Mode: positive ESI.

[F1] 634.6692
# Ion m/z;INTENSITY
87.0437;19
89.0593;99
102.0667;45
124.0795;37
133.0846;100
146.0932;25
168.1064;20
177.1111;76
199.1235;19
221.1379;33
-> Fragments with one fitting formula: 89.0593 C4H9O2+, 87.0437 C4H7O2+. Commonly read as 89.0593 (polyethylene glycol unit), though other structures fit. Formula: undetermined. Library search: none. Retention time: 4.6 min.

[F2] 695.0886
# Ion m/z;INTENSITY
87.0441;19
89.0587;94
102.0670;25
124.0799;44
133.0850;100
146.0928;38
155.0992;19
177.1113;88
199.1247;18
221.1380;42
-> Fragments with one fitting formula: 89.0587 C4H9O2+, 87.0441 C4H7O2+. Commonly read as 89.0587 (polyethylene glycol unit), though other structures fit. Formula: undetermined. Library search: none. Retention time: 4.6 min.

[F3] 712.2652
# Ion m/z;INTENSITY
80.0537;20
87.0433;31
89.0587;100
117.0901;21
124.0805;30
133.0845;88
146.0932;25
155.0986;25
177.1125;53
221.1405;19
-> Fragments with one fitting formula: 89.0587 C4H9O2+, 87.0433 C4H7O2+. Commonly read as 89.0587 (polyethylene glycol unit), though other structures fit. Formula: undetermined. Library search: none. Retention time: 4.6 min.

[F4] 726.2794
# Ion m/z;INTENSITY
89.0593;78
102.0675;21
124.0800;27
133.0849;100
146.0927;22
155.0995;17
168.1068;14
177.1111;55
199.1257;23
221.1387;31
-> Fragments with one fitting formula: 89.0593 C4H9O2+. Commonly read as 89.0593 (polyethylene glycol unit), though other structures fit. Formula: undetermined. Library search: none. Retention time: 4.6 min.

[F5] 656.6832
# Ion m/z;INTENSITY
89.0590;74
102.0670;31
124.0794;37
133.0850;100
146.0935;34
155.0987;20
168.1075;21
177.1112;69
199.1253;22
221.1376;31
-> Fragments with one fitting formula: 89.0590 C4H9O2+. Commonly read as 89.0590 (polyethylene glycol unit), though other structures fit. Formula: undetermined. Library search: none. Retention time: 4.6 min.

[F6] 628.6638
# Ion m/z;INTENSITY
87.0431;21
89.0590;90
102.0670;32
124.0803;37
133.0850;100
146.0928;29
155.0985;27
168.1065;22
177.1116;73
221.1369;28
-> Fragments with one fitting formula: 89.0590 C4H9O2+, 87.0431 C4H7O2+. Commonly read as 89.0590 (polyethylene glycol unit), though other structures fit. Formula: undetermined. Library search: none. Retention time: 4.6 min.

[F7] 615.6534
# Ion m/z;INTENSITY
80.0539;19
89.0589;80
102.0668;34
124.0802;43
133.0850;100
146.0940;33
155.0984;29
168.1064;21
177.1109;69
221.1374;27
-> Fragments with one fitting formula: 89.0589 C4H9O2+. Commonly read as 89.0589 (polyethylene glycol unit), though other structures fit. Formula: undetermined. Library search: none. Retention time: 4.6 min.

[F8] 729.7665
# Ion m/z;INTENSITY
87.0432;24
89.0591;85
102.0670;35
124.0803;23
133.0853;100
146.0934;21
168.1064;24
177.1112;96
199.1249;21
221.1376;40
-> Fragments with one fitting formula: 89.0591 C4H9O2+, 87.0432 C4H7O2+. Commonly read as 89.0591 (polyethylene glycol unit), though other structures fit. Formula: undetermined. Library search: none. Retention time: 4.6 min.

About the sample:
Sample origin: Homo sapiens
Mass spectrometer: maXis
Study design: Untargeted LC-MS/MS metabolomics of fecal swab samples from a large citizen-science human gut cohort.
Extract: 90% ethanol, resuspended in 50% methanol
Material: feces
Clinical group: unhealthy (not otherwise specified)
Title: AmericanGut3K dataset
MassIVE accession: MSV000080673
